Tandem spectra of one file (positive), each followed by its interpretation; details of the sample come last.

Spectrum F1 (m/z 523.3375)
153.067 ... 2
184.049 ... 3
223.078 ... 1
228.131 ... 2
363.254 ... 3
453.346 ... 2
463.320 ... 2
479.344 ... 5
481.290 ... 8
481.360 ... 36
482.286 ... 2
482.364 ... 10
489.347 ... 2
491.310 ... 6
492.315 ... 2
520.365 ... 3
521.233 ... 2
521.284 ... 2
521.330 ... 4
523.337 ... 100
Losses from the precursor: CH4O to 491.310, C3H6 to 481.290. RT = 5.6 min

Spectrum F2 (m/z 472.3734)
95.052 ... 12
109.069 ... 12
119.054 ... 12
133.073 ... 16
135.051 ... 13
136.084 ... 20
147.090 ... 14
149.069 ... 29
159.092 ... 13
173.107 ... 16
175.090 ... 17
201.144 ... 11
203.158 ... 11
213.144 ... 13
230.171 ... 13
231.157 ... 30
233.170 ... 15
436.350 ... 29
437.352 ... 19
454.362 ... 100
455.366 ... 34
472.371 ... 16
Losses from the precursor: H2O to 454.362, 2 H2O to 436.350. Small ions: 173.107 C11H13N2+, 159.092 C10H11N2+. RT = 4.1 min

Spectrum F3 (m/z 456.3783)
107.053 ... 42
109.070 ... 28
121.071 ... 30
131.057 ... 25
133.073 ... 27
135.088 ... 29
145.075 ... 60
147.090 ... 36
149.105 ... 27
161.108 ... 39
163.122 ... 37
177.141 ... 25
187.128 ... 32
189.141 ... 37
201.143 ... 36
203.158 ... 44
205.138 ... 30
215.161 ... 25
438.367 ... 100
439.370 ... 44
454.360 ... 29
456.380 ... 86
Losses from the precursor: H2O to 438.367. Small ions: 161.108 C10H13N2+. RT = 5.1 min

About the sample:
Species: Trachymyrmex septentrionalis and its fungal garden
MS platform: impact HD
Study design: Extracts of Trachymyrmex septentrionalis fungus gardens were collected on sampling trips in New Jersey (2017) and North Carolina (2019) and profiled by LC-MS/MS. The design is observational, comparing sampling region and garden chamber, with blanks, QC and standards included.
Sample metadata: extract: dichloromethane:methanol 2:1; material: fungus garden; latitude and longitude as deposited: 39.87 N, 74.53 W
Study: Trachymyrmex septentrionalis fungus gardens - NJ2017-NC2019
